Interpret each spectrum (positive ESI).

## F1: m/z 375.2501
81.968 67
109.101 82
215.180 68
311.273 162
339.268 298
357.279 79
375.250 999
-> Ion formula C21H36NaO4+; adduct and structure open. This ion alone may not settle the call. Eluted at 5.7 min.

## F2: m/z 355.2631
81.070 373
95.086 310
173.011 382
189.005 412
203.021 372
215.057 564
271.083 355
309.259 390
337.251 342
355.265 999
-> Assigned ions: 309.259 C23H33+, 95.086 C7H11+, 81.070 C6H9+. Ion formula probably C24H35O2+. Eluted at 6.0 min.

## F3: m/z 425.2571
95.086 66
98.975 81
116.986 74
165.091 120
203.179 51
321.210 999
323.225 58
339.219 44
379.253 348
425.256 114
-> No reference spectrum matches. Candidate ion formulas, none certain: C21H37N4O3S+ (score 0.14, explains 71%). Precursor loses CH2O2 to 379.253. By mass alone: 165.091 C10H13O2+, 95.086 C7H11+. Eluted at 6.0 min.

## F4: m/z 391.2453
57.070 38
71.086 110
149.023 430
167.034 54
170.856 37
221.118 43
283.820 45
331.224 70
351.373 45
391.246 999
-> Likely formula C21H36O5 ([M+Na]+, ion C21H36NaO5+). This scan alone may not settle the call. Eluted at 6.1 min.
Possible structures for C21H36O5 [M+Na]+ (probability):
  [(2R,4R)-2-acetyloxy-1-hydroxyheptadec-16-yn-4-yl] acetate, C#CCCCCCCCCCCCC(CC(CO)OC(C)=O)OC(C)=O, p=8%
  1,2r-diacetoxy-4r-hydroxy-n-heptadeca-16-yne, C#CCCCCCCCCCCCC(O)CC(COC(C)=O)OC(C)=O, p=5%
  other, p=87%

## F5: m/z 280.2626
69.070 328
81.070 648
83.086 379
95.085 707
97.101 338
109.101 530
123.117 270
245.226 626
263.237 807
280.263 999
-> Tentatively the lipid FA 18:2 amide (C18H33NO, [M+H]+). Eluted at 6.1 min.

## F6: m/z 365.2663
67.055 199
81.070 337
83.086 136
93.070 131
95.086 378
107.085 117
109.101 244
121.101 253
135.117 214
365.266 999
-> Likely formula C20H38O4 ([M+Na]+, ion C20H38NaO4+). Likely class: Fatty Acyls. Eluted at 6.5 min.
Possible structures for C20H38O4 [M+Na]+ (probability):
  12-acetyloxyoctadecanoic acid, CCCCCCC(CCCCCCCCCCC(=O)O)OC(C)=O, p=14%
  9-acetyloxyoctadecanoic acid, CCCCCCCCCC(CCCCCCCC(=O)O)OC(C)=O, p=8%
  8-acetyloxyoctadecanoic acid, CCCCCCCCCCC(CCCCCCC(=O)O)OC(C)=O, p=5%
  10-acetyloxyoctadecanoic acid, CCCCCCCCC(CCCCCCCCC(=O)O)OC(C)=O, p=5%
  other, p=68%

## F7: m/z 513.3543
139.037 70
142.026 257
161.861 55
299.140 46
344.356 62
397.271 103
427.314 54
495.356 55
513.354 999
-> Ion formula probably C30H50NaO5+. This ion alone may not settle the call. Eluted at 6.5 min.

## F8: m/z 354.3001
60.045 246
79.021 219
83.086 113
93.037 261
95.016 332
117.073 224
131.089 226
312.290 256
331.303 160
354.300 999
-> Ion formula probably C21H40NO3+. The call may need more than this one scan. Eluted at 6.8 min.

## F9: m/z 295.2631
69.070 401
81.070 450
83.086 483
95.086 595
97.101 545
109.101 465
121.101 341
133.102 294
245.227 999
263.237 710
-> Tentatively the lipid FA 18:1;O methyl ester (C19H36O3, [M+H-H2O]+). Eluted at 7.2 min.

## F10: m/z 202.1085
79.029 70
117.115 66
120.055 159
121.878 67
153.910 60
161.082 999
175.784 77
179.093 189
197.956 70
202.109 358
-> Ion formula C10H12N5+; adduct and structure open. This scan alone may not settle the call. Eluted at 9.0 min.

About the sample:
Species: Homo sapiens
Instrument: Q Exactive
Material: feces
Clinical group: rheumatoid arthritis
Treatment: Rox diet
Time: day 0 of diet
Project: Pilot Data - Human Rheumatoid arthritis
Tags: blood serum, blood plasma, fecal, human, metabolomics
